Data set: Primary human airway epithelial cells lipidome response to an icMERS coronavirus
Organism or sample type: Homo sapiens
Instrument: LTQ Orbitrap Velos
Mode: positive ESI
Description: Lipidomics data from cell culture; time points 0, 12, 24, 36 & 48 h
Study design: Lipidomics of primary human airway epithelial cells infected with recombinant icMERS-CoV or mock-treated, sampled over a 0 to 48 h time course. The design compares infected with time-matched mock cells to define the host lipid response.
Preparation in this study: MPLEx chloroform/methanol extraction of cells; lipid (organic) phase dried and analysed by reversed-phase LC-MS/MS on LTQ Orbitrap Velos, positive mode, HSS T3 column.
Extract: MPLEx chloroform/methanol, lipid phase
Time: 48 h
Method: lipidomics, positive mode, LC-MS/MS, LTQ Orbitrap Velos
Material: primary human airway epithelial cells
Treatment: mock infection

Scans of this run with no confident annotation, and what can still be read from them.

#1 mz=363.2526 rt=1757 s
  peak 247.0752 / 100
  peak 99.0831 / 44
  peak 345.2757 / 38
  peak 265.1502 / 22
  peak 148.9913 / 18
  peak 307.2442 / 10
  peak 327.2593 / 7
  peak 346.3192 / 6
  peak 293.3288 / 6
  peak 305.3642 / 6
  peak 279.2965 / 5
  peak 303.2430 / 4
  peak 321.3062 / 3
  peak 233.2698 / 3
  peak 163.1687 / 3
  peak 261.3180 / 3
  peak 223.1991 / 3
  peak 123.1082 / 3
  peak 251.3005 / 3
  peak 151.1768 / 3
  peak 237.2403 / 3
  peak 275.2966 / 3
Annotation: Composition C22H35O4+; not identified further. A better scan would help confirm this. Some main peaks are unassigned, so the spectrum may be mixed.

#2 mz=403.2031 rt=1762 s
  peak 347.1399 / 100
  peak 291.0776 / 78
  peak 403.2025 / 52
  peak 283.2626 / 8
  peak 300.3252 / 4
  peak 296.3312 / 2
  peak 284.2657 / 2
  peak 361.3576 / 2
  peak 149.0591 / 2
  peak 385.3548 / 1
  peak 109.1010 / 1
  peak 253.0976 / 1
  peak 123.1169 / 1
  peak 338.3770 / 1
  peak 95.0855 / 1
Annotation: Best ion formula, uncertain: C23H32O4P+. Estimated probability 0.60.
Chance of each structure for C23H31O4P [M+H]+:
  0.16 Cc1cc2c(c(C(C)(C)C)c1)OP(=O)(O)Oc1c(cc(C)cc1C(C)(C)C)C2
  0.84 none of these
Assigned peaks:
  291.0776 C15H16O4P+
  347.1399 C19H24O4P+ (C4H8 lost)
  403.2025 precursor

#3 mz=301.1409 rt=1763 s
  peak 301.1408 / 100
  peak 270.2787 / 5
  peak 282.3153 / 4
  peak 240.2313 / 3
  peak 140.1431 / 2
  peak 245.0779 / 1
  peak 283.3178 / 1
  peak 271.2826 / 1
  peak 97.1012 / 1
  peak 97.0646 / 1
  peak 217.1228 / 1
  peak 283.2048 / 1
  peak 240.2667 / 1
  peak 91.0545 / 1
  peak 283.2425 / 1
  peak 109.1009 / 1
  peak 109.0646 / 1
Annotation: Composition C16H22NaO4+; not identified further. Another ion of the same compound would help confirm this.

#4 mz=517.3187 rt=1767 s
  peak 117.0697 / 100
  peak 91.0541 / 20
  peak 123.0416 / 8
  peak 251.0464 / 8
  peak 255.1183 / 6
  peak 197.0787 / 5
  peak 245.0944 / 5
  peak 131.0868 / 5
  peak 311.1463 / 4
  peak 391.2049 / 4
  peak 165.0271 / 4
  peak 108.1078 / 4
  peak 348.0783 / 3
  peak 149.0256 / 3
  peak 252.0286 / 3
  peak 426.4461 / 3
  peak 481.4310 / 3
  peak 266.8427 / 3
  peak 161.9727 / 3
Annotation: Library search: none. No confident formula. Small ions: 117.0697 C9H9+, 91.0541 C7H7+. Commonly read as 91.0541 (benzyl or tropylium), though other structures fit.

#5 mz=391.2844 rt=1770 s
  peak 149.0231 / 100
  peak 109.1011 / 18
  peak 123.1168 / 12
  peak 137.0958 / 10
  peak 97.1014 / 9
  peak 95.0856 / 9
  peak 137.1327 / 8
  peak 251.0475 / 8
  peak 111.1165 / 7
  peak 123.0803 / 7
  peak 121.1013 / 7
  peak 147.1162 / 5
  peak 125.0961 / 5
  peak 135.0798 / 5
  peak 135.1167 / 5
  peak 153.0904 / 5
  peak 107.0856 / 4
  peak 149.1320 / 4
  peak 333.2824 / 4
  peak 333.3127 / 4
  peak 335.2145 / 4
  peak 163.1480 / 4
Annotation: Best ion formula, uncertain: C24H39O4+. Likely class: Benzene and substituted derivatives. Estimated probability 0.86.
Assigned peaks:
  95.0856 C7H11+
  97.1014 C7H13+
  107.0856 C8H11+
  109.1011 C8H13+
  111.1165 C8H15+
  121.1013 C9H13+
  123.0803 C8H11O+
  123.1168 C9H15+
  125.0961 C8H13O+
  135.0798 C9H11O+
  135.1167 C10H15+
  137.0958 C9H13O+
  137.1327 C10H17+
  147.1162 C11H15+
  149.0231 C8H5O3+
  149.1320 C11H17+
  153.0904 C9H13O2+

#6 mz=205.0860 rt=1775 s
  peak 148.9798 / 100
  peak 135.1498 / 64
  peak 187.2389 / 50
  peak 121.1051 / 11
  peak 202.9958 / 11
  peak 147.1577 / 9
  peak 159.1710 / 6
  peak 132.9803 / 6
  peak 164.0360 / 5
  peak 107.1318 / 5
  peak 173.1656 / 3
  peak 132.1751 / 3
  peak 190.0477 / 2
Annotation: Best ion formula, uncertain: C12H13O3+. A better scan would help confirm this. Some main peaks are unassigned, so the spectrum may be mixed.

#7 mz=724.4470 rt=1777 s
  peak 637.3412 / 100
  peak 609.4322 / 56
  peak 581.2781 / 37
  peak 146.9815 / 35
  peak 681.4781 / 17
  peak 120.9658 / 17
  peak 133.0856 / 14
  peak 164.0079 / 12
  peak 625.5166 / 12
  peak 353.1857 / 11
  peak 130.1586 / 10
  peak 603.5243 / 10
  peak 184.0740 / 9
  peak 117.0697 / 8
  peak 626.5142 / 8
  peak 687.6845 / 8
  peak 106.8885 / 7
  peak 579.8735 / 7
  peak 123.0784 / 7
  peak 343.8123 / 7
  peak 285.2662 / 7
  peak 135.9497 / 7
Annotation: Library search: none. No confident formula. Small ions: 130.1586 C8H20N+, 117.0697 C9H9+.

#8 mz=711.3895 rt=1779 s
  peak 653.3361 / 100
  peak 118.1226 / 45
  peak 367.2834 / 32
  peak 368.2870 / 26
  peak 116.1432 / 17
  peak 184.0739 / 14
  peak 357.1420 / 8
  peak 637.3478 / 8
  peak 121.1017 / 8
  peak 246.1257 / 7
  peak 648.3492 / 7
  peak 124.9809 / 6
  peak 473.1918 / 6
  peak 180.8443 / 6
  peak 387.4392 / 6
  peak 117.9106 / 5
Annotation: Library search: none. No confident formula. Small ions: 121.1017 C9H13+, 118.1226 C6H16NO+, 116.1432 C7H18N+.

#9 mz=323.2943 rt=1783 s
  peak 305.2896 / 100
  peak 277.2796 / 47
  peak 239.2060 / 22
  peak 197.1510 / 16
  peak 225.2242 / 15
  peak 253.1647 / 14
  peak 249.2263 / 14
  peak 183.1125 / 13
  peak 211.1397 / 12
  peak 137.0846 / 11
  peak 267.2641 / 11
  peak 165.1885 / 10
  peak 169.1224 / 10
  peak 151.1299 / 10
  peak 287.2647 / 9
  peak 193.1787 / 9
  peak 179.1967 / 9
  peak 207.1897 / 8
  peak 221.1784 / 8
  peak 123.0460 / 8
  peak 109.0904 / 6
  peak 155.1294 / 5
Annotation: Best ion formula, uncertain: C21H39O2+. A better scan would help confirm this. Some main peaks are unassigned, so the spectrum may be mixed.

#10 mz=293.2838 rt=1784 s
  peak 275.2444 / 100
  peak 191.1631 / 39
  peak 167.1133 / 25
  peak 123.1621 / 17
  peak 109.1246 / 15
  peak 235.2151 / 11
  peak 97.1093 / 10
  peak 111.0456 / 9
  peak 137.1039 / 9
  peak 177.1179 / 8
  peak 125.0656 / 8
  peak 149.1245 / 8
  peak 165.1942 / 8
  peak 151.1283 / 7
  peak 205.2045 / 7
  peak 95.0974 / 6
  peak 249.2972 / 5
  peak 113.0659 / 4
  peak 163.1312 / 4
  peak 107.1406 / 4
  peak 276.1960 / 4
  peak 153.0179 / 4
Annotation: Composition C20H37O+; not identified further. A better scan would help confirm this. Some main peaks are unassigned, so the spectrum may be mixed.

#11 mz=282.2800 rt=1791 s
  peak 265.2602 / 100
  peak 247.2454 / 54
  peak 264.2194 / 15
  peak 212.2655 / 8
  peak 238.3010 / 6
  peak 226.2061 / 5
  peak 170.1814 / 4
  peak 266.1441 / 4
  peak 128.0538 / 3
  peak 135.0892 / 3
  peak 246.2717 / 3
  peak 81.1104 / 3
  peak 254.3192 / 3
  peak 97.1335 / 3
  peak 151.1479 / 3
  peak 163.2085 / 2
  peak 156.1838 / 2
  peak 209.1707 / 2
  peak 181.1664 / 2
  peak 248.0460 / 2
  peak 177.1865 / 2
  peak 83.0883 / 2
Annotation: Best ion formula, uncertain: C18H36NO+. A better scan would help confirm this. Some main peaks are unassigned, so the spectrum may be mixed.

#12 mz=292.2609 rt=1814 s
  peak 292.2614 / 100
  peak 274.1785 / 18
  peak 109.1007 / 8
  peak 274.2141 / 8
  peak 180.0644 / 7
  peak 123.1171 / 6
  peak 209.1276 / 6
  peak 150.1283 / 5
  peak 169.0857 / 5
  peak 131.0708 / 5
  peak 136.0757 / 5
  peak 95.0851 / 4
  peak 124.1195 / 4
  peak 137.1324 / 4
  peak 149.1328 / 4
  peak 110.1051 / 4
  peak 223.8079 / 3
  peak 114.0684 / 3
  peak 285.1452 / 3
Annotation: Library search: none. No confident formula.

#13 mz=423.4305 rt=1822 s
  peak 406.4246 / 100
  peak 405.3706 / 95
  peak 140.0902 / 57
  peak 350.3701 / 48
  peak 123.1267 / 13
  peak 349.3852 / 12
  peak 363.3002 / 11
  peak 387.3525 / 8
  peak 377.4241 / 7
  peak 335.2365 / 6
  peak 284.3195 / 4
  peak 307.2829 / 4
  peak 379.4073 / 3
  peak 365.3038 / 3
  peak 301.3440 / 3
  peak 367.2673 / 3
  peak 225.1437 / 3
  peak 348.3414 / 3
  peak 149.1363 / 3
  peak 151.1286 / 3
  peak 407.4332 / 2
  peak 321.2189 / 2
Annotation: Composition C27H55N2O+; not identified further. A better scan would help confirm this. Some main peaks are unassigned, so the spectrum may be mixed.

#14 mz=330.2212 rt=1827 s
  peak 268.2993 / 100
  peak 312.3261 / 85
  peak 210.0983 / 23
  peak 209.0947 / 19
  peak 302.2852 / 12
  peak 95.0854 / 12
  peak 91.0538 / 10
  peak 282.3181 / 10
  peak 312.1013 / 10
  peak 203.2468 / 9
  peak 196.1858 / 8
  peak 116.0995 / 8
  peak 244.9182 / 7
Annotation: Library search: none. No confident formula. Small ions: 95.0854 C7H11+, 91.0538 C7H7+.

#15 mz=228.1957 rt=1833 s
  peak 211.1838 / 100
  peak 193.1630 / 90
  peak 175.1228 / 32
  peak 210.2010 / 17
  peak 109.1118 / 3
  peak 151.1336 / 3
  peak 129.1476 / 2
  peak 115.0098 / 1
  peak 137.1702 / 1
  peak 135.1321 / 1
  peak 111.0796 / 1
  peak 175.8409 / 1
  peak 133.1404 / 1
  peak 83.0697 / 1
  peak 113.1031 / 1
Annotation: Composition C13H26NO2+; not identified further. A better scan would help confirm this. Some main peaks are unassigned, so the spectrum may be mixed.

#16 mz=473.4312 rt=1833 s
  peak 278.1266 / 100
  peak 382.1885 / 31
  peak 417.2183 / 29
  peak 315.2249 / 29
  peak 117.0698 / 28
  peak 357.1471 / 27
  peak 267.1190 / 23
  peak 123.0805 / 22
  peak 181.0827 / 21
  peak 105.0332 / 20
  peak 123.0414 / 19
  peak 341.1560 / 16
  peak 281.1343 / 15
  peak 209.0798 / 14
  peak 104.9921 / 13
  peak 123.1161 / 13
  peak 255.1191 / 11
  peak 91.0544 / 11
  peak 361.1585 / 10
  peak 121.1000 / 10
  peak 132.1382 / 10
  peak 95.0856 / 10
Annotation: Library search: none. No confident formula. Small ions: 132.1382 C7H18NO+, 123.1161 C9H15+, 123.0805 C8H11O+, 117.0698 C9H9+, 95.0856 C7H11+, 91.0544 C7H7+.

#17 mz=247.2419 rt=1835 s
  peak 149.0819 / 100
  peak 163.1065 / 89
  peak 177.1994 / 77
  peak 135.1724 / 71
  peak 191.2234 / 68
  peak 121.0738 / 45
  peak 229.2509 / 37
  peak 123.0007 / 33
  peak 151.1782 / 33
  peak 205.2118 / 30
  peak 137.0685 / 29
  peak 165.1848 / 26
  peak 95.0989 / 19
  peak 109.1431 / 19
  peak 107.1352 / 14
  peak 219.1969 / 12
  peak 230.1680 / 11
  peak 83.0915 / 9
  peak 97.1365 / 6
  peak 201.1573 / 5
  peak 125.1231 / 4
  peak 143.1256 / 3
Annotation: Composition C18H31+; not identified further. A better scan would help confirm this. Some main peaks are unassigned, so the spectrum may be mixed.

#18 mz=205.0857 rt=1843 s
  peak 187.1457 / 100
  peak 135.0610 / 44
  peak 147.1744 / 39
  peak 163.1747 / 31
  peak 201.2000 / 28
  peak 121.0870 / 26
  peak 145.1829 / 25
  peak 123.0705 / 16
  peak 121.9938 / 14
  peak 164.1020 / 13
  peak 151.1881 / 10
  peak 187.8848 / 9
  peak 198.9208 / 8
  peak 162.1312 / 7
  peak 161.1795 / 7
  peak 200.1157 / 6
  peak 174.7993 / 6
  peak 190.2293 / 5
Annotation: Composition C12H13O3+; not identified further. A better scan would help confirm this. Some main peaks are unassigned, so the spectrum may be mixed.

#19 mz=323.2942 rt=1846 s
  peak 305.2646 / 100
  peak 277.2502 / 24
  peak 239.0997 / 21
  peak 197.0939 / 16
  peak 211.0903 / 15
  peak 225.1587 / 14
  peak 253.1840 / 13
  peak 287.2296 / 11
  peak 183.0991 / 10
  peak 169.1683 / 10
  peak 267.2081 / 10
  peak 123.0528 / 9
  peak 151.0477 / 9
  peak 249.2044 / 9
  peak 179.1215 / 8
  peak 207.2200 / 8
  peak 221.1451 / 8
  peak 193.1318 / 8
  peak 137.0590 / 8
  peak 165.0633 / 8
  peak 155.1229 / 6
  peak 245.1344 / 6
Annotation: Composition C21H39O2+; not identified further. A better scan would help confirm this. Some main peaks are unassigned, so the spectrum may be mixed.

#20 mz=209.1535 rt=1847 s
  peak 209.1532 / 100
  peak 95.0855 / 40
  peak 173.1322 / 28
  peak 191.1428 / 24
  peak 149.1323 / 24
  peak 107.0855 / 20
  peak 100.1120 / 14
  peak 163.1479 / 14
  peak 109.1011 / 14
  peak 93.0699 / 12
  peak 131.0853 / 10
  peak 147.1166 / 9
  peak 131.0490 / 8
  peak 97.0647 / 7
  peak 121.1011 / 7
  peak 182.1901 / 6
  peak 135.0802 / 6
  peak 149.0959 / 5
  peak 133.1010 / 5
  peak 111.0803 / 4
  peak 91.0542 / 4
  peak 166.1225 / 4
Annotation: Likely formula C13H20O2 ([M+H]+, ion C13H21O2+). Estimated probability 0.75.
Assigned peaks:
  91.0542 C7H7+
  93.0699 C7H9+
  95.0855 C7H11+
  97.0647 C6H9O+
  107.0855 C8H11+
  109.1011 C8H13+
  111.0803 C7H11O+ (C6H10O lost)
  121.1011 C9H13+ (C4H8O2 lost)
  131.0853 C10H11+ (C3H10O2 lost)
  133.1010 C10H13+ (C3H8O2 lost)
  135.0802 C9H11O+ (C4H10O lost)
  147.1166 C11H15+ (C2H6O2 lost)
  149.0959 C10H13O+ (C3H8O lost)
  149.1323 C11H17+ (C2H4O2 lost)
  163.1479 C12H19+ (CH2O2 lost)
  173.1322 C13H17+ (2 H2O lost)
  191.1428 C13H19O+ (H2O lost)
  209.1532 precursor

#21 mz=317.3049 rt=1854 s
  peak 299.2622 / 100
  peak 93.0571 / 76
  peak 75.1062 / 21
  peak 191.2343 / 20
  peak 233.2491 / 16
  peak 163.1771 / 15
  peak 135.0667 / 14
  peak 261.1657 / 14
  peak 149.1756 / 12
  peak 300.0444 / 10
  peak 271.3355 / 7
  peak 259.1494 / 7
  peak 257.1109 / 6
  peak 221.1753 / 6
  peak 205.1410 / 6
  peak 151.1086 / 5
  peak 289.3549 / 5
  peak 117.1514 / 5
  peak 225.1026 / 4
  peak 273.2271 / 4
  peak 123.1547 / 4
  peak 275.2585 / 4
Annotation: Best ion formula, uncertain: C19H41O3+. Some main peaks are unassigned, so the spectrum may be mixed.

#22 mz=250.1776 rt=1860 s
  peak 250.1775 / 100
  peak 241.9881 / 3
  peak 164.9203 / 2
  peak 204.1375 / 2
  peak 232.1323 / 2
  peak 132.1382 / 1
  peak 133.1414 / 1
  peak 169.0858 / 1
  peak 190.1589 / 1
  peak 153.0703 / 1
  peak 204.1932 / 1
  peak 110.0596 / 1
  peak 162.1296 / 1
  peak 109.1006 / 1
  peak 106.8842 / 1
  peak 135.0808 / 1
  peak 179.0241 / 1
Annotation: Best ion formula, uncertain: C13H25NNaO2+. Another ion of the same compound would help confirm this.
